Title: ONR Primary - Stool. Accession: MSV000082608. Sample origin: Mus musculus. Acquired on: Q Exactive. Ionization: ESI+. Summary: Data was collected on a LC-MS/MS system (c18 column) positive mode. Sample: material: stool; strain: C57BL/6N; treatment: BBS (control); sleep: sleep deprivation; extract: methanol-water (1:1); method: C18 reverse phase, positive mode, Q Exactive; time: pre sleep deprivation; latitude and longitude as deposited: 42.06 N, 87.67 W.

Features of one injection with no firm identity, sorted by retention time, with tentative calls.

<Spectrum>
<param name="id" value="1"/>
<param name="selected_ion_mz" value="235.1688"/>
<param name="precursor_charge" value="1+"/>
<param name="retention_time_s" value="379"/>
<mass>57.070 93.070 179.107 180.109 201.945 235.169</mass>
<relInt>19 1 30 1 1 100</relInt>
<label>"C4H9+ (C11H14O2 lost)" "C7H9+ (C8H14O2 lost)" "C11H15O2+ (C4H8 lost)" "" "" "C15H23O2+ precursor"</label>
</Spectrum>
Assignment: [M+H]+ of C15H22O2; best candidate, uncertain: 3,5-Ditert-butyl-4-hydroxybenzaldehyde, CC(C)(C)c1cc(C=O)cc(C(C)(C)C)c1O. Confidence 0.69.
Possible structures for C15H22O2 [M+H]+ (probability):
3,5-Ditert-butyl-4-hydroxybenzaldehyde, CC(C)(C)c1cc(C=O)cc(C(C)(C)C)c1O, p=0.69
3,5-Di-tert-butylsalicylaldehyde, CC(C)(C)c1cc(C=O)c(O)c(C(C)(C)C)c1, p=0.19
3,5-Di-tert-butylbenzoic acid, CC(C)(C)c1cc(C(=O)O)cc(C(C)(C)C)c1, p=0.03
none of these, p=0.09

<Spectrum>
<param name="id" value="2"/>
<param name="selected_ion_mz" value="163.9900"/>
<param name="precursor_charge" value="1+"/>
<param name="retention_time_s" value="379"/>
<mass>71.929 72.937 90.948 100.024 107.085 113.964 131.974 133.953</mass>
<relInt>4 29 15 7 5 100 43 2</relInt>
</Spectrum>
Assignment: Reads as inorganic or metal-containing ion. Confidence 0.80.

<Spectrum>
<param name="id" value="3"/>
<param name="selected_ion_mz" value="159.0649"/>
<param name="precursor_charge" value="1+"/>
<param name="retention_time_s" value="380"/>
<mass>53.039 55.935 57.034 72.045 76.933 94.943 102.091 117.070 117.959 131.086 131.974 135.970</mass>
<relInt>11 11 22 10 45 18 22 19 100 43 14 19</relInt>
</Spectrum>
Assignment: Reads as inorganic or metal-containing ion. A better scan would help confirm this. Confidence 0.78.

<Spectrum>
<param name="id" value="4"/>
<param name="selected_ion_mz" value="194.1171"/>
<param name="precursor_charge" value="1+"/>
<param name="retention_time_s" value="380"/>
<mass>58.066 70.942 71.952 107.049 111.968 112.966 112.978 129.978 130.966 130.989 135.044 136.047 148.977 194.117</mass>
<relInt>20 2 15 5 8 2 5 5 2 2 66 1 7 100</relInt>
<label>"C3H8N+ (C8H8O2 lost)" "" "" "C7H7O+ (C4H9NO lost)" "" "" "" "" "" "" "C8H7O2+ (C3H9N lost)" "" "" "C11H16NO2+ precursor"</label>
</Spectrum>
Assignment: C11H16NO2+; most likely C11H16NO2 as [M]+. No structure assigned. Confidence 0.81.
Possible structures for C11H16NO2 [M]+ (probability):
(4-carboxyphenyl)methyl-trimethylazanium, C[N+](C)(C)Cc1ccc(C(=O)O)cc1, p=0.48
(3-carboxyphenyl)methyl-trimethylazanium, C[N+](C)(C)Cc1cccc(C(=O)O)c1, p=0.03
none of these, p=0.49

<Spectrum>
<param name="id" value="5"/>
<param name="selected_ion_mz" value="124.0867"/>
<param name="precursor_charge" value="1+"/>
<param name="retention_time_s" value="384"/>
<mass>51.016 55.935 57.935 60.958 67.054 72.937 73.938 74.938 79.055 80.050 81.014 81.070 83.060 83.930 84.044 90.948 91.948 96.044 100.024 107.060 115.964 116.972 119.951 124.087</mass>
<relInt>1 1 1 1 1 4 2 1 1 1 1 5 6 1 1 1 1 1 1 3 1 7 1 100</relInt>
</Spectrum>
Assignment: Composition C6H10N3+; not identified further.

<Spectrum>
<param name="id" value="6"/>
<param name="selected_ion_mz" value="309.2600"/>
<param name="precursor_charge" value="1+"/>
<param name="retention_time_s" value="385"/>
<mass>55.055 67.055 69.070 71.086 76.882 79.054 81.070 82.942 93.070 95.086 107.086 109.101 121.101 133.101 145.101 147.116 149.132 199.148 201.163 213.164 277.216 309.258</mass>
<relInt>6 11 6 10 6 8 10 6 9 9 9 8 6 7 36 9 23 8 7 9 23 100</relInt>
<label>"C4H7+" "C5H7+" "C5H9+" "C5H11+" "" "C6H7+" "C6H9+" "" "C7H9+" "C7H11+" "C8H11+" "C8H13+" "C9H13+ (C14H20 lost)" "C10H13+ (C13H20 lost)" "C11H13+ (C12H20 lost)" "C11H15+ (C12H18 lost)" "C11H17+ (C12H16 lost)" "C15H19+ (C8H14 lost)" "C15H21+ (C8H12 lost)" "C16H21+ (C7H12 lost)" "" "C23H33+ precursor"</label>
</Spectrum>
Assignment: Best ion formula, uncertain: C23H33+. Confidence 0.72.

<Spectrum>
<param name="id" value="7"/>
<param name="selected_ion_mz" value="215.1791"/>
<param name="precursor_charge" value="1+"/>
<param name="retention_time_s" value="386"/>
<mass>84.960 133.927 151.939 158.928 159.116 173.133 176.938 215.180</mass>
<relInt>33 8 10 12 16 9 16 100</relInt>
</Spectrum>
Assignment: Composition C16H23+; not identified further. A better scan would help confirm this.

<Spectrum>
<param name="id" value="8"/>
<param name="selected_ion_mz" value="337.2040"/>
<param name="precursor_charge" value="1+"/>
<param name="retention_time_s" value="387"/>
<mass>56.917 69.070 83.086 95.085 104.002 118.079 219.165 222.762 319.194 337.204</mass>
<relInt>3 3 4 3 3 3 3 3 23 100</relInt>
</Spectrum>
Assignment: Mass differences fit H2O to 319.194. By mass alone: 95.085 C7H11+, 83.086 C6H11+, 69.070 C5H9+. No confident formula. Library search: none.

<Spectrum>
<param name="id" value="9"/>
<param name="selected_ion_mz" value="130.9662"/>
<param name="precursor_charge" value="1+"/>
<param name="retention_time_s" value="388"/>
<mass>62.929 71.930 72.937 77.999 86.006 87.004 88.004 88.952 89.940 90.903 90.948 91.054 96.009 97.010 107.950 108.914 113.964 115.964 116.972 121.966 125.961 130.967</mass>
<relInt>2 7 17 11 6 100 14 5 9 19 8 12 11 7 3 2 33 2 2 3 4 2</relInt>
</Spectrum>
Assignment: Reads as inorganic or metal-containing ion. Confidence 0.80.

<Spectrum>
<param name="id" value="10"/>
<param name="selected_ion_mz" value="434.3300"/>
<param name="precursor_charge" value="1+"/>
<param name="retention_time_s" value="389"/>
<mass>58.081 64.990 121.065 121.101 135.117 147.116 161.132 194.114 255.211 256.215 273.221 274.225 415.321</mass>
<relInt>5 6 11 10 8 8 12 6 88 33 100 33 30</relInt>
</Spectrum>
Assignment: By mass alone: 161.132 C12H17+, 147.116 C11H15+, 135.117 C10H15+, 121.101 C9H13+, 121.065 C8H9O+. No confident formula. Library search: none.

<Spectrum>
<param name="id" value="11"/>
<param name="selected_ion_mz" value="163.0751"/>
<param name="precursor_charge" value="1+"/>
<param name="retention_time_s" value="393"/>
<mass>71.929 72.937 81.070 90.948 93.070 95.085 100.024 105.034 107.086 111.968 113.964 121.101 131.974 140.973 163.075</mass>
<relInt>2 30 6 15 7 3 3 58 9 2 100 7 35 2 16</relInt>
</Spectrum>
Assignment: Composition C10H11O2+; not identified further. Some main peaks are unassigned, so the spectrum may be mixed.

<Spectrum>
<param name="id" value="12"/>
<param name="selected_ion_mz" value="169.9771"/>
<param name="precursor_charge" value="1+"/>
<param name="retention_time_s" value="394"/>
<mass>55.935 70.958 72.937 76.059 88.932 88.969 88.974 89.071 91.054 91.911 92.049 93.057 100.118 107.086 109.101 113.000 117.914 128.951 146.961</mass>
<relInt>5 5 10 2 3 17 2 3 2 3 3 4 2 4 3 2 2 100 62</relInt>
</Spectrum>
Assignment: Reads as inorganic or metal-containing ion. Confidence 0.80.

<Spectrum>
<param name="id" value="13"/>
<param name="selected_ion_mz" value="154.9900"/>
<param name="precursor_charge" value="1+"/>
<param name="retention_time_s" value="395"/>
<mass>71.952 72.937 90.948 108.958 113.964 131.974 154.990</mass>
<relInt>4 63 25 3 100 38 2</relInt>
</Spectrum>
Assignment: Reads as inorganic or metal-containing ion. Confidence 0.80.

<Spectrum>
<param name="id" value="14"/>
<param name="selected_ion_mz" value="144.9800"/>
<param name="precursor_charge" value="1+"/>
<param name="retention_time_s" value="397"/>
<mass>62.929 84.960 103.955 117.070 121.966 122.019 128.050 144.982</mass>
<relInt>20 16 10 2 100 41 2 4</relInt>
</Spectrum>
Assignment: Reads as inorganic or metal-containing ion. Confidence 0.80.

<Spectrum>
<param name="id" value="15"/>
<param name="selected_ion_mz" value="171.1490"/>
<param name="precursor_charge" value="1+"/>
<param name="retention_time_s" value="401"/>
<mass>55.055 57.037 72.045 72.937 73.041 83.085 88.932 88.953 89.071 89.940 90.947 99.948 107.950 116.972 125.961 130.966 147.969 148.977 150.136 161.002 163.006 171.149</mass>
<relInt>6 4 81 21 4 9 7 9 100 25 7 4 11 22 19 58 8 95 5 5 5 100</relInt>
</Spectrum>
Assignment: [M+H]+ of C9H18N2O; best candidate, uncertain: 3-Cyclohexyl-1,1-dimethylurea, CN(C)C(=O)NC1CCCCC1.
